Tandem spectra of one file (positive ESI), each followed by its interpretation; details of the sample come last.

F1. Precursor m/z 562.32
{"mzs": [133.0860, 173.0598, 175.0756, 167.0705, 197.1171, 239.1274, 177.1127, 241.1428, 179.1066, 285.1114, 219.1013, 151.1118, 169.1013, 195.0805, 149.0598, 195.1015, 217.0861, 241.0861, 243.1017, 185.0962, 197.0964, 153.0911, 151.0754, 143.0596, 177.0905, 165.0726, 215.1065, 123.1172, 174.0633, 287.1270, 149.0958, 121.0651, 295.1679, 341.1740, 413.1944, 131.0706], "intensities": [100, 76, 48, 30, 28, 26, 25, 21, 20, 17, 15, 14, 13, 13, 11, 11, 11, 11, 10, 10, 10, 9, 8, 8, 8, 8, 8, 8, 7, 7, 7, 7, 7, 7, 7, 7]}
Low-mass fragments fit 169.1013 C13H13+, 123.1172 C9H15+, 121.0651 C8H9O+. No confident formula. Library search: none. RT = 1077 s

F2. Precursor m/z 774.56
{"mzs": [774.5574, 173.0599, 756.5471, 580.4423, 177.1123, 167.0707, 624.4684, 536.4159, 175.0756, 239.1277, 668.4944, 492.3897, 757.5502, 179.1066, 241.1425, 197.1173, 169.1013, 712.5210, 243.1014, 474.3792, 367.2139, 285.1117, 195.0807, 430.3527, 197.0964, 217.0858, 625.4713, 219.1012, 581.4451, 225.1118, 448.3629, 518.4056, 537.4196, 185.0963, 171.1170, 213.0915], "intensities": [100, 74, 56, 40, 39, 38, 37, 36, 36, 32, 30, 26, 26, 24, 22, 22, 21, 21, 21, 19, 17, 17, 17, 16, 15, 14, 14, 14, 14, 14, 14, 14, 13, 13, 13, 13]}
Low-mass fragments fit 171.1170 C13H15+, 169.1013 C13H13+. No confident formula. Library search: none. RT = 1080 s

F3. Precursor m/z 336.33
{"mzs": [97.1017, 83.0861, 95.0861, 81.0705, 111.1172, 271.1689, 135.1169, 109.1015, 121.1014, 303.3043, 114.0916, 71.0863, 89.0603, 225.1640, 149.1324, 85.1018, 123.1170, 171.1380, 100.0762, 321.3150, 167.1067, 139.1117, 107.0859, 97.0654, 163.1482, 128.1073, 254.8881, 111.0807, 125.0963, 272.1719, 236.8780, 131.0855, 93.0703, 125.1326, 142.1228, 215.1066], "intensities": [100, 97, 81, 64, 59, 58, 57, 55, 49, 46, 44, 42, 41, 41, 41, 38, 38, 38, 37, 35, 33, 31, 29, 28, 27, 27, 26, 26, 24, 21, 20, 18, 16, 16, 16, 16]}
Low-mass fragments fit 135.1169 C10H15+, 131.0855 C10H11+, 125.1326 C9H17+, 123.1170 C9H15+, 121.1014 C9H13+, 114.0916 C6H12NO+, 111.1172 C8H15+, 111.0807 C7H11O+, 109.1015 C8H13+, 107.0859 C8H11+, 100.0762 C5H10NO+, 97.1017 C7H13+, 97.0654 C6H9O+, 95.0861 C7H11+, 93.0703 C7H9+, 89.0603 C4H9O2+, 85.1018 C6H13+, 83.0861 C6H11+, 81.0705 C6H9+, 71.0863 C5H11+. Possible markers: 89.0603 (polyethylene glycol unit). No confident formula. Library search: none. RT = 1083 s

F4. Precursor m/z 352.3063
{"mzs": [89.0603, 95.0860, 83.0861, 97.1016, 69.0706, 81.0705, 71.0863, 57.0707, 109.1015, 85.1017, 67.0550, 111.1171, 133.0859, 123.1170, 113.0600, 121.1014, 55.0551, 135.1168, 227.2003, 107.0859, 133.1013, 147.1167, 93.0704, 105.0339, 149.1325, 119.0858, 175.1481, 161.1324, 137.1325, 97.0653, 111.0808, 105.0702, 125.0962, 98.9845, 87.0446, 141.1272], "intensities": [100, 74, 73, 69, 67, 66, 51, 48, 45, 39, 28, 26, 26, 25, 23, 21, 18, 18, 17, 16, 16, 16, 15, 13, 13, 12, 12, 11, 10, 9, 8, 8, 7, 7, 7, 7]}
Low-mass fragments fit 149.1325 C11H17+, 137.1325 C10H17+, 135.1168 C10H15+, 123.1170 C9H15+, 121.1014 C9H13+, 119.0858 C9H11+, 113.0600 C6H9O2+, 111.1171 C8H15+, 111.0808 C7H11O+, 109.1015 C8H13+, 107.0859 C8H11+, 105.0702 C8H9+, 97.1016 C7H13+, 97.0653 C6H9O+, 95.0860 C7H11+, 93.0704 C7H9+, 89.0603 C4H9O2+, 87.0446 C4H7O2+, 85.1017 C6H13+, 83.0861 C6H11+, 81.0705 C6H9+, 71.0863 C5H11+, 69.0706 C5H9+, 67.0550 C5H7+, 57.0707 C4H9+, 55.0551 C4H7+. Possible markers: 89.0603 (polyethylene glycol unit). No confident formula. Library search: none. RT = 1082 s

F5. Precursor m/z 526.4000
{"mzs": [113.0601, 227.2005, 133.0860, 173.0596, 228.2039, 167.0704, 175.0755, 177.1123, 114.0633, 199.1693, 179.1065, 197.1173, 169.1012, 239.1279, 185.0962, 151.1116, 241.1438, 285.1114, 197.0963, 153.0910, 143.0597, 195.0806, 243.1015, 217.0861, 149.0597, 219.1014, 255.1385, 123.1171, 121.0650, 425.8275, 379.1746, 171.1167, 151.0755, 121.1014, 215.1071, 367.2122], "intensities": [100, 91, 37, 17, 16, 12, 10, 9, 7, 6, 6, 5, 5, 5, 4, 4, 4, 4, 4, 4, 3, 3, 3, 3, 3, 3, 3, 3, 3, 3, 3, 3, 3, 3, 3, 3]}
Low-mass fragments fit 169.1012 C13H13+, 113.0601 C6H9O2+. No confident formula. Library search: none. RT = 1082 s

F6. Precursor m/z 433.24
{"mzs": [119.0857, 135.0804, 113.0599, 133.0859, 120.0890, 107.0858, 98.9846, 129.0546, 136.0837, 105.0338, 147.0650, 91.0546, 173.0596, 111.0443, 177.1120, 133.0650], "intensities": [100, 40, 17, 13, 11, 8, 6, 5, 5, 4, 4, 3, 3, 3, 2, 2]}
Low-mass fragments fit 119.0857 C9H11+, 113.0599 C6H9O2+, 107.0858 C8H11+. No confident formula. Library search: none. RT = 1079 s

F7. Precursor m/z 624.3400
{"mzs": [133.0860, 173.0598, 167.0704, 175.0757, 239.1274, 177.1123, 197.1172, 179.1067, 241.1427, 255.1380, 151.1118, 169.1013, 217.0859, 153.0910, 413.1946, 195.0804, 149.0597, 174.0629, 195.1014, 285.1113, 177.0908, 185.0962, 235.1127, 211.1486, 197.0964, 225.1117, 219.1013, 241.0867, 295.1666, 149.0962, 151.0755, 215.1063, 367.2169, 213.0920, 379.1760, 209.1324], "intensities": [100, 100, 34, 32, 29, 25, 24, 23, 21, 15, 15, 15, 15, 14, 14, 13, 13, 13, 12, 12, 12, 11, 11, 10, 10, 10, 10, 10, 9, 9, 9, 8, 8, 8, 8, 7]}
Low-mass fragments fit 169.1013 C13H13+. No confident formula. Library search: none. RT = 1078 s

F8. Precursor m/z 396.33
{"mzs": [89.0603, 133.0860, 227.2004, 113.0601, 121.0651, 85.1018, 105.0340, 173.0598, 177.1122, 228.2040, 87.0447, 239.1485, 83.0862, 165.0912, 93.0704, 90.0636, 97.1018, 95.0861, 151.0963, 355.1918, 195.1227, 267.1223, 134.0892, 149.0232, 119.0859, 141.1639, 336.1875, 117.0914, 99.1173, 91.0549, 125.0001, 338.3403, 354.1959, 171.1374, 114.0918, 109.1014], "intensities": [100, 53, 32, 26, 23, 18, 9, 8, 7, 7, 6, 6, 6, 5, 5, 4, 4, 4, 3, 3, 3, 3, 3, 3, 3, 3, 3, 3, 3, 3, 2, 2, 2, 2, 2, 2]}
Low-mass fragments fit 121.0651 C8H9O+, 113.0601 C6H9O2+, 93.0704 C7H9+, 89.0603 C4H9O2+, 87.0447 C4H7O2+, 85.1018 C6H13+, 83.0862 C6H11+. Possible markers: 89.0603 (polyethylene glycol unit). No confident formula. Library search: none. RT = 1078 s

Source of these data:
Organism or sample type: Theonella swinhoei
MS platform: Q Exactive
Preparation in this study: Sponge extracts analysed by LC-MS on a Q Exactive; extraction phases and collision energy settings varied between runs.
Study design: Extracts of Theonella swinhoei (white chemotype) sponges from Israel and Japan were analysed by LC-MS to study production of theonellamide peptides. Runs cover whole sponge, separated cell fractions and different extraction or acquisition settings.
Project: Theonella swinhoei (white chemotype)
